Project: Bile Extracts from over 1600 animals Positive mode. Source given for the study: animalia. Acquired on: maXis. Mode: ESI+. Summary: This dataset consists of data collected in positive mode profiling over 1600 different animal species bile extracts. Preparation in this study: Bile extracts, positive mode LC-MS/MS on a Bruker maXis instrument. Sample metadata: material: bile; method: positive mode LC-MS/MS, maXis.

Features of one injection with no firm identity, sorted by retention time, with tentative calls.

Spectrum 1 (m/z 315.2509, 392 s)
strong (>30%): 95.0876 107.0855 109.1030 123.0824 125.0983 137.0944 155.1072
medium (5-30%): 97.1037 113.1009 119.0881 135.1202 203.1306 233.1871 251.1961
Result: Best ion formula, uncertain: C18H35O4+. This ion alone may not settle the call. Some main peaks are unassigned, so the spectrum may be mixed.

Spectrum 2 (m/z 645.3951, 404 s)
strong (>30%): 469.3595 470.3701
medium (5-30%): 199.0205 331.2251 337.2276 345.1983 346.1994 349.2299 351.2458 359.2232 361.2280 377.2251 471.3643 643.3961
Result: The ion is C35H58NaO9+. This scan alone may not settle the call. Some main peaks are unassigned, so the spectrum may be mixed.

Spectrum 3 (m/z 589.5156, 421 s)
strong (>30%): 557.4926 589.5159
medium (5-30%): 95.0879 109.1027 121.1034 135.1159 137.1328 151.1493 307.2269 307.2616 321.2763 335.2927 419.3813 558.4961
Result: Best ion formula, uncertain: C38H69O4+. Confidence 0.69.
Peak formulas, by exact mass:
- 135.1159 = C10H15+
- 137.1328 = C10H17+
- 151.1493 = C11H19+
- 307.2269 = C19H31O3+
- 307.2616 = C20H35O2+
- 321.2763 = C21H37O2+
- 335.2927 = C22H39O2+
- 557.4926 = C37H65O3+ (loss of CH4O)
- 589.5159 = C38H69O4+ (precursor)

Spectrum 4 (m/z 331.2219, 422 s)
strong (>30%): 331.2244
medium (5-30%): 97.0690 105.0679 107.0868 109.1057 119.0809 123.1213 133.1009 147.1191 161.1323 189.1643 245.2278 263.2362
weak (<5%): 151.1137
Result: The ion is C19H32NaO3+. This ion alone may not settle the call.

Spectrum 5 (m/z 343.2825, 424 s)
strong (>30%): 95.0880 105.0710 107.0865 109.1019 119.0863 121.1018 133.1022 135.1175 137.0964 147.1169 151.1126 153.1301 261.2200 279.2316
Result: Likely formula C20H38O4 ([M+H]+, ion C20H39O4+). Confidence 0.80.
Peak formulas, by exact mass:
- 105.0710 = C8H9+
- 107.0865 = C8H11+
- 109.1019 = C8H13+
- 119.0863 = C9H11+
- 121.1018 = C9H13+
- 133.1022 = C10H13+
- 135.1175 = C10H15+
- 137.0964 = C9H13O+
- 147.1169 = C11H15+ (loss of C9H24O4)
- 151.1126 = C10H15O+ (loss of C10H24O3)
- 261.2200 = C18H29O+ (loss of C2H10O3)
- 279.2316 = C18H31O2+ (loss of C2H8O2)

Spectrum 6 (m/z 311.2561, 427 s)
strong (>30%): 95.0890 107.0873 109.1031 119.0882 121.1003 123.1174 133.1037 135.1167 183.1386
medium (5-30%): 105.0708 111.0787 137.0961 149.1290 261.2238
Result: The ion is C19H35O3+. Some main peaks are unassigned, so the spectrum may be mixed.

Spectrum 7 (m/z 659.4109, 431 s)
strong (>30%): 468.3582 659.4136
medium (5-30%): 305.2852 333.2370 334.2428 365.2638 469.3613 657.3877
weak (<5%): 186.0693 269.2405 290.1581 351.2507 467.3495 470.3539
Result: Best ion formula, uncertain: C36H60NaO9+. Confidence 0.56.
Peak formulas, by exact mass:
- 305.2852 = C21H37O+
- 333.2370 = C19H34NaO3+
- 365.2638 = C20H38NaO4+
- 659.4136 = C36H60NaO9+ (precursor)

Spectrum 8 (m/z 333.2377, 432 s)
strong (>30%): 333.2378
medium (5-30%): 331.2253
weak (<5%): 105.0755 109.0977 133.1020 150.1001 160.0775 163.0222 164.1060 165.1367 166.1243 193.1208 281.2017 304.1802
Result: Best ion formula, uncertain: C16H33N2O5+. This scan alone may not settle the call.

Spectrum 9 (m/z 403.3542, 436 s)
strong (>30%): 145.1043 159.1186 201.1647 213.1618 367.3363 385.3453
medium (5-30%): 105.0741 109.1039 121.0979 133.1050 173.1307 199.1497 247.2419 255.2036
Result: The ion is C27H47O2+. This scan alone may not settle the call.

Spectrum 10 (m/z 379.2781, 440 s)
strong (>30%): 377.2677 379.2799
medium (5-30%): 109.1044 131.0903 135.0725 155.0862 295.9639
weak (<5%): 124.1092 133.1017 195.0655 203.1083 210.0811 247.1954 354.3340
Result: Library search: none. Ranked ion formulas (unconfirmed): C18H39N2O6+ 0.09. Fragments with one fitting formula: 155.0862 C12H11+, 133.1017 C10H13+.

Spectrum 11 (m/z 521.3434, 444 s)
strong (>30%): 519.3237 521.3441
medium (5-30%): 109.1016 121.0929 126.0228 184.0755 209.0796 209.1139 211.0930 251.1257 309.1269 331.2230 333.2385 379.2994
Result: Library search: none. No formula scored well. Fragments with one fitting formula: 109.1016 C8H13+.

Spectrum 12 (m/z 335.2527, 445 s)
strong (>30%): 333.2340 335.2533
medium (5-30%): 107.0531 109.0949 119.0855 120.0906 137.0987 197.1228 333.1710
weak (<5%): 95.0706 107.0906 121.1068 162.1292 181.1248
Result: Best ion formula, uncertain: C19H36NaO3+. This ion alone may not settle the call.

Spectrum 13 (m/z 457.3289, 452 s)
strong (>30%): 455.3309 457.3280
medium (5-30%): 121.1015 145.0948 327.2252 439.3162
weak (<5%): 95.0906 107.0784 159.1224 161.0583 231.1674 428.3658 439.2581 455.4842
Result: The ion is C27H46NaO4+. This ion alone may not settle the call.

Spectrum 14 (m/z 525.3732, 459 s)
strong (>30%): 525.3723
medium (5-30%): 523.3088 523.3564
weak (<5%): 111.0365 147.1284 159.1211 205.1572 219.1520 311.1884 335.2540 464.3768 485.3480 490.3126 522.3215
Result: Best ion formula, uncertain: C26H55NO7P+. The selected precursor is its M+1 isotope peak.

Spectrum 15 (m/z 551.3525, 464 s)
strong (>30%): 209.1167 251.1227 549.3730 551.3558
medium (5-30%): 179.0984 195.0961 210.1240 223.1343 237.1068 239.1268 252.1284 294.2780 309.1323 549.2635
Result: Best ion formula, uncertain: C29H52NaO8+. This ion alone may not settle the call. Confidence 0.62.
Peak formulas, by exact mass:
- 209.1167 = C12H17O3+
- 223.1343 = C13H19O3+
- 251.1227 = C12H20NaO4+
- 309.1323 = C14H22NaO6+
- 551.3558 = C29H52NaO8+ (precursor)

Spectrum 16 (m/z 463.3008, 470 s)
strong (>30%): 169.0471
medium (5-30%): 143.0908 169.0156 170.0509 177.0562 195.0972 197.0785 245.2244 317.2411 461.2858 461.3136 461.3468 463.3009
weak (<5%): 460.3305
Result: Best ion formula, uncertain: C29H44KO2+. This ion alone may not settle the call. Some main peaks are unassigned, so the spectrum may be mixed.

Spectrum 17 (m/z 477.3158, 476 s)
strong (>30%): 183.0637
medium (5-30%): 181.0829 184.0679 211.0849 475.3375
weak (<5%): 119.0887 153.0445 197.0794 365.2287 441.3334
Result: Likely formula C26H46O6 ([M+Na]+, ion C26H46NaO6+). This scan alone may not settle the call. Confidence 0.83.
Peak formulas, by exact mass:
- 181.0829 = C8H14NaO3+

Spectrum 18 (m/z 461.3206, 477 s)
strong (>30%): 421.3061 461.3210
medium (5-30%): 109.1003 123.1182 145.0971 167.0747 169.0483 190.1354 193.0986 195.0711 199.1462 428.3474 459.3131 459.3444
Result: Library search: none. No formula scored well.

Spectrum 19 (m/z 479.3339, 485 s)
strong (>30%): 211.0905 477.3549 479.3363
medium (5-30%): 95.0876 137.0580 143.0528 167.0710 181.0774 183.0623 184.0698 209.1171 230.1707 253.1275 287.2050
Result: Best ion formula, uncertain: C26H48NaO6+. This scan alone may not settle the call.

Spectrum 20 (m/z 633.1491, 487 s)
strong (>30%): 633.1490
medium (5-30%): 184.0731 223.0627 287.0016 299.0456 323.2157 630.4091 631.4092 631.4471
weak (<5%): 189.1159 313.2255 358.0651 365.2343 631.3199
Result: Reads as siloxane background ion. This scan alone may not settle the call. Confidence 0.93.

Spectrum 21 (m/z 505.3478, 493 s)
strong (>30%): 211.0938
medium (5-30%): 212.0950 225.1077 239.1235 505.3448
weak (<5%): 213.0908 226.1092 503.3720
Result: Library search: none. Ranked ion formulas (unconfirmed): C25H49N2O8+ 0.10.

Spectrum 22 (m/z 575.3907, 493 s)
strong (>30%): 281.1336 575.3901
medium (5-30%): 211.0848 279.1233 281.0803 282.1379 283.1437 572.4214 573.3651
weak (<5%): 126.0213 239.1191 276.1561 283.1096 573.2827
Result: Best ion formula, uncertain: C32H56NaO7+. This ion alone may not settle the call.

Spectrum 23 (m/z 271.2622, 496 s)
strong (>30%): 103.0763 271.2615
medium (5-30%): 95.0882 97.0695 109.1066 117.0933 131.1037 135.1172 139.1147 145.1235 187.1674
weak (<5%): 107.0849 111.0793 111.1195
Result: [M+H]+ of C17H34O2; probably Methyl hexadecanoate, CCCCCCCCCCCCCCCC(=O)OC or a near isomer.

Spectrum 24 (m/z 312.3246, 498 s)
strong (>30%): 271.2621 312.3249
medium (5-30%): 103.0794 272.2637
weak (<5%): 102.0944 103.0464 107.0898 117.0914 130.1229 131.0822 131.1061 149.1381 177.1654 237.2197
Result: The ion is C20H42NO+. This scan alone may not settle the call.

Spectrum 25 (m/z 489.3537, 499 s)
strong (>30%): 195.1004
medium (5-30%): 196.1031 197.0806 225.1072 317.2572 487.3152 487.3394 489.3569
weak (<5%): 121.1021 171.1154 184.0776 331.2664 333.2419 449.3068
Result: Likely formula C28H50O5 ([M+Na]+, ion C28H50NaO5+). This scan alone may not settle the call. Confidence 0.81.
Peak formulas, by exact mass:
- 197.0806 = C10H13O4+
- 225.1072 = C10H18NaO4+
- 489.3569 = C28H50NaO5+ (precursor)

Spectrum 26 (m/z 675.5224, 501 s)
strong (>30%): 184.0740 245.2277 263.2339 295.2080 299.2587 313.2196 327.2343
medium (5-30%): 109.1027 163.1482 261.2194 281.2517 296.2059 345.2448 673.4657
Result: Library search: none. No formula scored well. Fragments with one fitting formula: 163.1482 C12H19+.

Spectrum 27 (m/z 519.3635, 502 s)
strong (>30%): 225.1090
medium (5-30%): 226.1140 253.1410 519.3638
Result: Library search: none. Ranked ion formulas (unconfirmed): C26H51N2O8+ 0.12.

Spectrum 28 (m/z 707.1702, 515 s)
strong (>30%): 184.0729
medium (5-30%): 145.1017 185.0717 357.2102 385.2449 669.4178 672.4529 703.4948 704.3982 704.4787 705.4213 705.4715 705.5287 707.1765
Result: Reads as siloxane background ion. This scan alone may not settle the call. Confidence 0.93.

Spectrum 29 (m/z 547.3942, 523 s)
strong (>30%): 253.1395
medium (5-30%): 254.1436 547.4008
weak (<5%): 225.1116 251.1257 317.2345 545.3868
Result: Best ion formula, uncertain: C33H55O6+. This scan alone may not settle the call. Some main peaks are unassigned, so the spectrum may be mixed.
